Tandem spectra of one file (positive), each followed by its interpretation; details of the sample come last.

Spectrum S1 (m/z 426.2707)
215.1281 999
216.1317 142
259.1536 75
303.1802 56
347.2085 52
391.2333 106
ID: Likely formula C19H36O9 ([M+NH4]+, ion C19H40NO9+). It comes off at 10.4 min.
Assigned peaks: 391.2333 C19H35O8+ (loss of H2O + NH3); 215.1281 C11H19O4+
Possible structures for C19H36O9 [M+NH4]+ (probability): 0.16 O=C(O)CCCCCCCC(=O)OCCOCCOCCOCCOCCO (in silico); 0.84 other

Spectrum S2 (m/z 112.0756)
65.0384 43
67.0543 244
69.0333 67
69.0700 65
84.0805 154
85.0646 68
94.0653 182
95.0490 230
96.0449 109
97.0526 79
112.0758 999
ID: Likely formula C6H9NO ([M+H]+, ion C6H10NO+). This scan alone may not settle the call. It comes off at 2.7 min.
Assigned peaks: 112.0758 precursor; 96.0449 C5H6NO+ (loss of CH4); 95.0490 C6H7O+ (loss of NH3); 94.0653 C6H8N+ (loss of H2O); 85.0646 C5H9O+ (loss of HCN); 84.0805 C5H10N+ (loss of CO); 69.0700 C5H9+ (loss of HNCO); 69.0333 C4H5O+ (loss of C2H5N); 67.0543 C5H7+ (loss of CH3NO); 65.0384 C5H5+ (loss of CH5NO)
Possible structures for C6H9NO [M+H]+ (probability): 0.04 5-methyl-2,3-dihydro-1H-pyridin-6-one, CC1=CCCNC1=O; 0.03 4-ethylidenepyrrolidin-2-one, CC=C1CNC(=O)C1; 0.03 4-methyl-2,3-dihydro-1H-pyridin-6-one, CC1=CC(=O)NCC1; 0.90 other

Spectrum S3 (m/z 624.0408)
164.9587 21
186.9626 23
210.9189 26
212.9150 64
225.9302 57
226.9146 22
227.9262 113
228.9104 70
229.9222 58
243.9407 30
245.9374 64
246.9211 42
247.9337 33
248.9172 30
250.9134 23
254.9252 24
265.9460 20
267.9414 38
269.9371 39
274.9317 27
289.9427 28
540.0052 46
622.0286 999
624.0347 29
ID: Reads as inorganic or metal-containing ion. It comes off at 3.6 min.

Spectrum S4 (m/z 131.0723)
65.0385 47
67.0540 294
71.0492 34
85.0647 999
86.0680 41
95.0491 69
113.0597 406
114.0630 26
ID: Small ions: 67.0540 C5H7+. It comes off at 2.2 min.

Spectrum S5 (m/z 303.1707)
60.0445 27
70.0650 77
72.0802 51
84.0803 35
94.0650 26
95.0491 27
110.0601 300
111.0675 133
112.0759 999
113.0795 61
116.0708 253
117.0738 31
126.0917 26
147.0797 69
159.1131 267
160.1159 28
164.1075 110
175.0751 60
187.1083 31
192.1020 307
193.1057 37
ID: Formula candidates: C17H23N2O3+ (score 0.68, explains 84%). If right, neutral C17H22N2O3, [M+H]+. Assuming C17H23N2O3+: main product ions: 192.1020 C11H14NO2+, 175.0751 C11H11O2+, 164.1075 C10H14NO+, 159.1131 C7H15N2O2+, 147.0797 C10H11O+, 116.0708 C5H10NO2+, 112.0759 C6H10NO+, 110.0601 C6H8NO+, 72.0802 C4H10N+, 70.0650 C4H8N+. It comes off at 5.9 min.

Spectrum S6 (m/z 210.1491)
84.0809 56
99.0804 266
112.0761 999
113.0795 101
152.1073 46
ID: Likely formula C12H19NO2 ([M+H]+, ion C12H20NO2+). It comes off at 7.6 min.
Assigned peaks: 152.1073 C9H14NO+ (loss of C3H6O); 112.0761 C6H10NO+ (loss of C6H10O); 99.0804 C6H11O+ (loss of C6H9NO); 84.0809 C5H10N+ (loss of C7H10O2)

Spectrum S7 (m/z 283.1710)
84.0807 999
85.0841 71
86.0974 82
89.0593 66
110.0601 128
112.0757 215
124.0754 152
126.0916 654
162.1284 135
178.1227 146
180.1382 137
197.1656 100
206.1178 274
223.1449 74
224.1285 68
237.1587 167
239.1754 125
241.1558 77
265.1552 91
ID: Small ions: 162.1284 C11H16N+, 89.0593 C4H9O2+. It comes off at 6.8 min.

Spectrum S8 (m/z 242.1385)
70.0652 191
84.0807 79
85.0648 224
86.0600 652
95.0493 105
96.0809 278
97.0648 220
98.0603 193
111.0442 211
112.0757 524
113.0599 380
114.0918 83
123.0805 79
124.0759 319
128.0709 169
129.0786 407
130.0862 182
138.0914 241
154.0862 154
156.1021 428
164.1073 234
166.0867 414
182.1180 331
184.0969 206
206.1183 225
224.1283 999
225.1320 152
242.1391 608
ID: [M+H]+ of C12H19NO4; best candidate, uncertain: 3-(2,5-dioxohexan-3-ylamino)hexane-2,5-dione, CC(=O)CC(NC(CC(C)=O)C(C)=O)C(C)=O. It comes off at 6.4 min.
Assigned peaks: 242.1391 precursor; 224.1283 C12H18NO3+ (loss of H2O); 206.1183 C12H16NO2+ (loss of 2 H2O); 184.0969 C9H14NO3+ (loss of C3H6O); 182.1180 C10H16NO2+ (loss of C2H4O2); 166.0867 C9H12NO2+ (loss of C3H8O2); 164.1073 C10H14NO+ (loss of C2H6O3); 156.1021 C8H14NO2+ (loss of C4H6O2); 154.0862 C8H12NO2+ (loss of C4H8O2); 138.0914 C8H12NO+ (loss of C4H8O3); 130.0862 C6H12NO2+ (loss of C6H8O2); 128.0709 C6H10NO2+ (loss of C6H10O2); 124.0759 C7H10NO+ (loss of C5H10O3); 123.0805 C8H11O+ (loss of C4H9NO3); 114.0918 C6H12NO+ (loss of C6H8O3); 113.0599 C6H9O2+ (loss of C6H11NO2); 112.0757 C6H10NO+ (loss of C6H10O3); 111.0442 C6H7O2+ (loss of C6H13NO2); 98.0603 C5H8NO+ (loss of C7H12O3); 97.0648 C6H9O+ (loss of C6H11NO3); 96.0809 C6H10N+ (loss of C6H10O4); 95.0493 C6H7O+ (loss of C6H13NO3); 86.0600 C4H8NO+ (loss of C8H12O3); 85.0648 C5H9O+ (loss of C7H11NO3); 84.0807 C5H10N+ (loss of C7H10O4); 70.0652 C4H8N+ (loss of C8H12O4)
Possible structures for C12H19NO4 [M+H]+ (probability): 0.51 3-(2,5-dioxohexan-3-ylamino)hexane-2,5-dione, CC(=O)CC(NC(CC(C)=O)C(C)=O)C(C)=O; 0.49 other

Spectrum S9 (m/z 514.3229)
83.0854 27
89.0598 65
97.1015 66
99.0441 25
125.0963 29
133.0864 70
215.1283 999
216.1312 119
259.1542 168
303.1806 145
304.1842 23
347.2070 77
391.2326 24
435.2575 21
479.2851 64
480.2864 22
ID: Likely formula C23H44O11 ([M+NH4]+, ion C23H48NO11+). It comes off at 10.8 min.
Assigned peaks: 479.2851 C23H43O10+ (loss of H2O + NH3); 259.1542 C13H23O5+; 215.1283 C11H19O4+; 133.0864 C6H13O3+; 97.1015 C7H13+; 89.0598 C4H9O2+
Possible structures for C23H44O11 [M+NH4]+ (probability): 0.15 O=C(O)CCCCCCCC(=O)OCCOCCOCCOCCOCCOCCOCCO (in silico); 0.07 O=C(CCCCCCCC(=O)OCCOCCOCCOCCO)OCCOCCOCCO (in silico); 0.78 other

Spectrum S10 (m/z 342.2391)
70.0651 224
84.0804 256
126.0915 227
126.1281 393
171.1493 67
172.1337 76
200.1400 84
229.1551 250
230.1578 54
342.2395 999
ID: Best ion formula, uncertain: C17H32N3O4+. It comes off at 6.8 min.
Assigned peaks: 342.2395 precursor; 229.1551 C11H21N2O3+ (loss of C6H11NO); 200.1400 C9H18N3O2+ (loss of C8H14O2); 172.1337 C9H18NO2+ (loss of C8H14N2O2); 171.1493 C9H19N2O+ (loss of C8H13NO3); 126.1281 C8H16N+; 126.0915 C7H12NO+; 84.0804 C5H10N+; 70.0651 C4H8N+
Possible structures for C17H31N3O4 [M+H]+ (probability): 0.16 diprotin A, CCC(C)C(N)C(=O)N1CCCC1C(=O)NC(C(=O)O)C(C)CC; 0.84 other

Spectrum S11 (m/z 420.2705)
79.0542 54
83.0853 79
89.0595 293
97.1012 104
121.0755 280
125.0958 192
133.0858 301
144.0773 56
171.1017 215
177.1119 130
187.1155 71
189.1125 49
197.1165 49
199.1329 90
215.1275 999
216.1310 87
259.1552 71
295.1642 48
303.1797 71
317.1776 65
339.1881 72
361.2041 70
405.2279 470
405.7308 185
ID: Small ions: 171.1017 C9H15O3+, 133.0858 C6H13O3+, 121.0755 C7H9N2+, 97.1012 C7H13+, 89.0595 C4H9O2+, 83.0853 C6H11+, 79.0542 C6H7+. It comes off at 11.5 min.

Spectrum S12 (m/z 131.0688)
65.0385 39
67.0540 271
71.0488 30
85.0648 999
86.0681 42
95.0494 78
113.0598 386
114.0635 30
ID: Small ions: 113.0598 C6H9O2+, 85.0648 C5H9O+, 67.0540 C5H7+. It comes off at 2.3 min.

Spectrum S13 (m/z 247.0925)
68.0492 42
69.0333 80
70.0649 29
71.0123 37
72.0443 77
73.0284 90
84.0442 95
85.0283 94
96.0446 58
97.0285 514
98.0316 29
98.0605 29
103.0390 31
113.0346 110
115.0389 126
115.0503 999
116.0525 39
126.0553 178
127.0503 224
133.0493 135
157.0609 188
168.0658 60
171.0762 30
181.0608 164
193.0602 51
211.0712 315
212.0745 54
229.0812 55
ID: [M+H]+ of C9H14N2O6; best candidate, uncertain: 5,6-Dihydrouridine, O=C1CCN(C2OC(CO)C(O)C2O)C(=O)N1. It comes off at 1.4 min.
Assigned peaks: 229.0812 C9H13N2O5+ (loss of H2O); 211.0712 C9H11N2O4+ (loss of 2 H2O); 193.0602 C9H9N2O3+ (loss of 3 H2O); 181.0608 C8H9N2O3+ (loss of CH6O3); 168.0658 C8H10NO3+ (loss of CH5NO3); 157.0609 C6H9N2O3+ (loss of C3H6O3); 133.0493 C5H9O4+ (loss of C4H6N2O2); 127.0503 C5H7N2O2+ (loss of C4H8O4); 126.0553 C6H8NO2+ (loss of C3H7NO4); 115.0503 C4H7N2O2+ (loss of C5H8O4); 115.0389 C5H7O3+ (loss of C4H8N2O3); 113.0346 C4H5N2O2+ (loss of C5H10O4); 97.0285 C5H5O2+ (loss of C4H10N2O4); 96.0446 C5H6NO+ (loss of C4H9NO5); 85.0283 C4H5O2+ (loss of C5H10N2O4); 84.0442 C4H6NO+ (loss of C5H9NO5); 73.0284 C3H5O2+ (loss of C6H10N2O4); 72.0443 C3H6NO+ (loss of C6H9NO5); 69.0333 C4H5O+ (loss of C5H10N2O5); 68.0492 C4H6N+ (loss of C5H9NO6)
Possible structures for C9H14N2O6 [M+H]+ (probability): 0.56 5,6-Dihydrouridine, O=C1CCN(C2OC(CO)C(O)C2O)C(=O)N1; 0.44 other

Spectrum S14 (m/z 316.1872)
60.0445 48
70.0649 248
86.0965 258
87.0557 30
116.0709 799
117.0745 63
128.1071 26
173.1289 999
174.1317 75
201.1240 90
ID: Likely formula C14H25N3O5 ([M+H]+, ion C14H26N3O5+). Class: Carboxylic acids and derivatives. It comes off at 6.9 min.
Assigned peaks: 201.1240 C9H17N2O3+ (loss of C5H9NO2); 173.1289 C8H17N2O2+ (loss of C6H9NO3); 116.0709 C5H10NO2+; 86.0965 C5H12N+; 70.0649 C4H8N+; 60.0445 C2H6NO+
Possible structures for C14H25N3O5 [M+H]+ (probability): 0.22 Ser-Ile-Pro, CCC(C)C(NC(=O)C(N)CO)C(=O)N1CCCC1C(=O)O; 0.17 Ser-Leu-Pro, CC(C)CC(NC(=O)C(N)CO)C(=O)N1CCCC1C(=O)O; 0.61 other

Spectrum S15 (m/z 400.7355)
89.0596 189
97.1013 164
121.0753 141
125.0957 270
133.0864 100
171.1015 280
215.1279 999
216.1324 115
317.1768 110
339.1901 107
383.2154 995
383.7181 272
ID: Small ions: 171.1015 C9H15O3+, 133.0864 C6H13O3+, 97.1013 C7H13+, 89.0596 C4H9O2+. It comes off at 11.4 min.

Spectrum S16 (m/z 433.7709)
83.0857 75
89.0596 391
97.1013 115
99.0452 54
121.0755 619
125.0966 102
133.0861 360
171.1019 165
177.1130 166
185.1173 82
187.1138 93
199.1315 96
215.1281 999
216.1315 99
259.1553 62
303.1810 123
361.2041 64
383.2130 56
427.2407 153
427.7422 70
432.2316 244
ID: Small ions: 171.1019 C9H15O3+, 133.0861 C6H13O3+, 125.0966 C8H13O+, 121.0755 C7H9N2+, 97.1013 C7H13+, 89.0596 C4H9O2+, 83.0857 C6H11+. It comes off at 11.6 min.

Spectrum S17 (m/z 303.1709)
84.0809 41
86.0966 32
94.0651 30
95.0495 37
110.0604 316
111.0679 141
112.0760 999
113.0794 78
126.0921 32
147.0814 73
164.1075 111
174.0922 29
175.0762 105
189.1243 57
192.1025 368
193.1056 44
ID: Formula candidates: C17H23N2O3+ (score 0.60, explains 73%). If right, neutral C17H22N2O3, [M+H]+. Assuming C17H23N2O3+: main product ions: 192.1025 C11H14NO2+, 189.1243 C8H17N2O3+, 175.0762 C11H11O2+, 164.1075 C10H14NO+, 147.0814 C10H11O+, 112.0760 C6H10NO+, 110.0604 C6H8NO+, 84.0809 C5H10N+. It comes off at 6.4 min.

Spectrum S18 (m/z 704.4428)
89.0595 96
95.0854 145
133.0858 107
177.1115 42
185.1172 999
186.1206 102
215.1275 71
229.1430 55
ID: Small ions: 133.0858 C6H13O3+, 95.0854 C7H11+, 89.0595 C4H9O2+. It comes off at 11.3 min.

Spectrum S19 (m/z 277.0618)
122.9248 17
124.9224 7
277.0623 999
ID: The ion is C8H18KN2O4S+. This ion alone may not settle the call. It comes off at 1.1 min.

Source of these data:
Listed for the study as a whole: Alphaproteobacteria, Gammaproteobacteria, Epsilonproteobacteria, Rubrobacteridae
Acquired on: maXis
Preparation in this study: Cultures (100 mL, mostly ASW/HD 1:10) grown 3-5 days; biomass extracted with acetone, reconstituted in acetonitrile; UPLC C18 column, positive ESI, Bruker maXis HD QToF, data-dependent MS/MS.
Run details: extract: acetone extract of biomass; method: C18 reversed phase, positive ESI, maXis QToF; material: bacterial cells
Study: A metabolomics toolbox to assess and compare the metabolic potential of unexplored recalcitrant bacteria
